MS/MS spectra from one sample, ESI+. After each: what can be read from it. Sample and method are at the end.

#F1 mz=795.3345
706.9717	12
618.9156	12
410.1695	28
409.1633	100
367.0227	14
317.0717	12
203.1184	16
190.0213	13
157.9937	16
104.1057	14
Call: Ion formula probably C44H52NaO12+. Another ion of the same compound would help confirm this. Observed at 338 s.

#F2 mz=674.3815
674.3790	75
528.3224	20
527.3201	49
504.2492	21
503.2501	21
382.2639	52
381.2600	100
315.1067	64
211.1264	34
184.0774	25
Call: Ion formula probably C32H58NaO13+. What was isolated is the M+1 isotope of that ion. Estimated probability 0.51. Observed at 415 s.

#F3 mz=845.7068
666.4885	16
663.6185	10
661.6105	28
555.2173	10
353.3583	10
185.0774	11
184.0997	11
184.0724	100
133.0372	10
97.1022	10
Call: A weak lead: PC O-40:2, C48H94NO7P, [M+NH4]+. Estimated probability 0.57. Observed at 481 s.
Fragment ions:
  m/z 97.1022 C7H13+
  m/z 184.0724 C5H15NO4P+

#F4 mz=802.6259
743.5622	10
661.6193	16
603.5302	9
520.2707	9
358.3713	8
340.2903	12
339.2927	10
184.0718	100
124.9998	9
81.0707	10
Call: Ion formula probably C45H89NO8P+. Estimated probability 0.57. Observed at 499 s.
Fragment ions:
  m/z 81.0707 C6H9+
  m/z 124.9998 C2H6O4P+
  m/z 184.0718 C5H15NO4P+
  m/z 603.5302 C39H71O4+
  m/z 661.6193 C40H86O4P+
  m/z 743.5622 C42H80O8P+ (C3H9N lost)

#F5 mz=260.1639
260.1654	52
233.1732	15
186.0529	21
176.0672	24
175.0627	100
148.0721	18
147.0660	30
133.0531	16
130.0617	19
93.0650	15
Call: C16H22NO2+; most likely C16H21NO2 as [M+H]+. No structure assigned. Observed at 511 s.

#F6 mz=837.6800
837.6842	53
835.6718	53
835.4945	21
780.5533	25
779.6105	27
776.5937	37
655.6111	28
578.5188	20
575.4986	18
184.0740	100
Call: Ion formula probably C49H94N2O6P+. This scan alone may not settle the call. Observed at 546 s.

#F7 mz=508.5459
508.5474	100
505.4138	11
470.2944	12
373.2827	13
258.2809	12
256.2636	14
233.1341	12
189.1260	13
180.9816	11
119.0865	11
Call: Ion formula probably C34H70NO+. This scan alone may not settle the call. Observed at 561 s.

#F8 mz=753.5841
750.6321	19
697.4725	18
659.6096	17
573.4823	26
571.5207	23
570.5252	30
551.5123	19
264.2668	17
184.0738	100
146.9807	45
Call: Ion formula probably C43H82N2O6P+. This scan alone may not settle the call. Estimated probability 0.60. Observed at 564 s.
Fragment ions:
  m/z 264.2668 C18H34N+
  m/z 570.5252 C38H68NO2+
  m/z 659.6096 C42H79N2O3+ (CH3O3P lost)

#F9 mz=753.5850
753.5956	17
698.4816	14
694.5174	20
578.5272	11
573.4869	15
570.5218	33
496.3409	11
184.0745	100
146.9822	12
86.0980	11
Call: Ion formula probably C43H82N2O6P+. This scan alone may not settle the call. Estimated probability 0.62. Observed at 566 s.
Fragment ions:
  m/z 184.0745 C12H10NO+
  m/z 570.5218 C38H68NO2+
  m/z 694.5174 C40H73NO6P+ (C3H9N lost)
  m/z 753.5956 precursor

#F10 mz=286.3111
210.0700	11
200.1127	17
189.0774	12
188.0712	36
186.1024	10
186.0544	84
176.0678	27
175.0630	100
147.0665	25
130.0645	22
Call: Unknown. Observed at 589 s.

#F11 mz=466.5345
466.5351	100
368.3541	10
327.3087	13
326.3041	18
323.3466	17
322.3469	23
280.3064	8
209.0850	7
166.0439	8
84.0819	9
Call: Ion formula probably C32H68N+. Observed at 613 s.

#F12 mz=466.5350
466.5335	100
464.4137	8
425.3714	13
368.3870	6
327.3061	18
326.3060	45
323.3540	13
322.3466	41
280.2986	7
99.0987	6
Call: Ion formula probably C32H68N+. Some main peaks are unassigned, so the spectrum may be mixed. Observed at 614 s.

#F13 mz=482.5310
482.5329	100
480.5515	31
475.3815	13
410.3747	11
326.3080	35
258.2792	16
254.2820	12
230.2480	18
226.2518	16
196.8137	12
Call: Not annotated. Observed at 623 s.

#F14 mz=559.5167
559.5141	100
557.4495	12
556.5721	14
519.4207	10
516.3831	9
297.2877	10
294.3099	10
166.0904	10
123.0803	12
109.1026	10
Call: Ion formula probably C34H68N2NaO2+. Another ion of the same compound would help confirm this. Observed at 626 s.

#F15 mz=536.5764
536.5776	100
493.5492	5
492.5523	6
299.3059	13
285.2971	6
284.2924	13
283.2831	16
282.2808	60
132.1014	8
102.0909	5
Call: Ion formula probably C36H74NO+. This scan alone may not settle the call. Observed at 628 s.

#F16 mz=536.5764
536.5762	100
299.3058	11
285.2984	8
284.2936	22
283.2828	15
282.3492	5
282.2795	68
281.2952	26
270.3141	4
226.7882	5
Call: Ion formula probably C36H74NO+. Estimated probability 0.79. Observed at 630 s.
Ranked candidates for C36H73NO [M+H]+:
  0.26 N-octadecyloctadecan-1-imine oxide, CCCCCCCCCCCCCCCCCC=[N+]([O-])CCCCCCCCCCCCCCCCCC
  0.18 N-octadecyloctadecanamide, CCCCCCCCCCCCCCCCCCNC(=O)CCCCCCCCCCCCCCCCC
  0.09 16-methyl-N-(16-methylheptadecyl)heptadecanamide, CC(C)CCCCCCCCCCCCCCCNC(=O)CCCCCCCCCCCCCCC(C)C
  0.47 not listed
Fragment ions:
  m/z 270.3141 C18H40N+
  m/z 282.2795 C18H36NO+
  m/z 284.2936 C18H38NO+
  m/z 536.5762 precursor

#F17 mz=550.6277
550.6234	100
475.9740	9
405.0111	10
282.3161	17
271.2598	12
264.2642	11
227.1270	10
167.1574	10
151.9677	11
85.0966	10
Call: Ion formula probably C38H80N+. Observed at 654 s.

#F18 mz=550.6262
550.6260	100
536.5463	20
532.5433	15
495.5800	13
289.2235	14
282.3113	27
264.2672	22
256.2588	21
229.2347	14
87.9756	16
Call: Ion formula probably C38H80N+. This scan alone may not settle the call. Some main peaks are unassigned, so the spectrum may be mixed. Observed at 655 s.

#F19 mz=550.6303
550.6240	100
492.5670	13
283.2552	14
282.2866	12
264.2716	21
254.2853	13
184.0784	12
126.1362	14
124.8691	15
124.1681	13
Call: Ion formula probably C38H80N+. This scan alone may not settle the call. Some main peaks are unassigned, so the spectrum may be mixed. Observed at 657 s.

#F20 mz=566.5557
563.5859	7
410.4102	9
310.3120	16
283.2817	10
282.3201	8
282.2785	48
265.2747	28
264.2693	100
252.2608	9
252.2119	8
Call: Probably Cer 36:1;O2, C36H71NO3, as [M+H]+. This scan alone may not settle the call. Estimated probability 0.70. Observed at 658 s.
Fragment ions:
  m/z 264.2693 C18H34N+
  m/z 282.2785 C18H36NO+
  m/z 310.3120 C20H40NO+

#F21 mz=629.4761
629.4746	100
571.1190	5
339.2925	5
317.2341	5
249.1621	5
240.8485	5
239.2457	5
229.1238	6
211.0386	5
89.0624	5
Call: Ion formula probably C37H66NaO6+. Another ion of the same compound would help confirm this. Observed at 671 s.

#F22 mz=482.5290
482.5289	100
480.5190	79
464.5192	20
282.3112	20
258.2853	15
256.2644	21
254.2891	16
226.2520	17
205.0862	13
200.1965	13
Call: Ion formula C32H68NO+; adduct and structure open. This scan alone may not settle the call. Some main peaks are unassigned, so the spectrum may be mixed. Observed at 672 s.

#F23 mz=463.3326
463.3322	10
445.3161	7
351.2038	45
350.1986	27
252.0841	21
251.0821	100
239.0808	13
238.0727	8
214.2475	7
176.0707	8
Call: C30H43N2O2+; most likely C30H42N2O2 as [M+H]+. No structure assigned. Estimated probability 0.79. Observed at 672 s.
Ranked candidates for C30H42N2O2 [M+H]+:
  0.38 1,4-bis(octylamino)anthracene-9,10-dione, CCCCCCCCNc1ccc(NCCCCCCCC)c2c1C(=O)c1ccccc1C2=O
  0.16 1,4-bis(2-ethylhexylamino)anthracene-9,10-dione, CCCCC(CC)CNc1ccc(NCC(CC)CCCC)c2c1C(=O)c1ccccc1C2=O
  0.04 1-(2-ethylhexylamino)-4-(octylamino)anthracene-9,10-dione, CCCCCCCCNc1ccc(NCC(CC)CCCC)c2c1C(=O)c1ccccc1C2=O
  0.42 not listed
Fragment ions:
  m/z 176.0707 C10H10NO2+
  m/z 239.0808 C14H11N2O2+
  m/z 251.0821 C15H11N2O2+
  m/z 351.2038 C22H27N2O2+
  m/z 445.3161 C30H41N2O+ (H2O lost)
  m/z 463.3322 precursor

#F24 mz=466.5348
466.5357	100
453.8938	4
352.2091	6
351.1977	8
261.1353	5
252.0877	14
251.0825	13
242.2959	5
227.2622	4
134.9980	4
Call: Ion formula probably C32H68N+. Observed at 680 s.

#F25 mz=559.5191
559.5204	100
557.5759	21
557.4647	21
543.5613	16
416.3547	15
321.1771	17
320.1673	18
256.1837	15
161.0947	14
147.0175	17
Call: Ion formula probably C34H68N2NaO2+. Another ion of the same compound would help confirm this. Observed at 689 s.

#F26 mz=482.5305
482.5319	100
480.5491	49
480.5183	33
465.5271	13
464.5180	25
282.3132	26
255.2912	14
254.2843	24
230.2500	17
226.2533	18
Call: Losses from the precursor: H2O to 464.5180. Observed at 702 s.

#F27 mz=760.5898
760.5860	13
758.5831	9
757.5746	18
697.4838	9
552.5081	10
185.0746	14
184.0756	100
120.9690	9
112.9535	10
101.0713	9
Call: Probably PC 34:1, C42H82NO8P, as [M+H]+. This scan alone may not settle the call. Estimated probability 0.76. Observed at 749 s.
Fragment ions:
  m/z 120.9690 C2H2O4P+
  m/z 184.0756 C12H10NO+

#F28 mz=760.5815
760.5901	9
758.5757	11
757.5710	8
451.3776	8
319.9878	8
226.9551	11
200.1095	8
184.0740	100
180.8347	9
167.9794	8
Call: Probably PC 34:1, C42H82NO8P, as [M+H]+. Estimated probability 0.74. Observed at 753 s.
Fragment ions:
  m/z 451.3776 C28H51O4+
  m/z 760.5901 precursor

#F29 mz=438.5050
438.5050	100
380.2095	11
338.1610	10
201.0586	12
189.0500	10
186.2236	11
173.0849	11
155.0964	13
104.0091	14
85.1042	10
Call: Ion formula probably C30H64N+. This scan alone may not settle the call. Observed at 775 s.

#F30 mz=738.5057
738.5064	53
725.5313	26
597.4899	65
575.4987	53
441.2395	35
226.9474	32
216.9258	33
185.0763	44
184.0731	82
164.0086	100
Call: Ion formula probably C39H74NNaO8P+. This scan alone may not settle the call. Observed at 789 s.

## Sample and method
Species named by the depositors: Homo sapiens
Instrument: maXis
Preparation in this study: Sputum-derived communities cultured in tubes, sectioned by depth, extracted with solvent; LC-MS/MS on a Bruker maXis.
Material: sputum culture section
Treatment: untreated
Project: 3D WinCF Tubes
Repository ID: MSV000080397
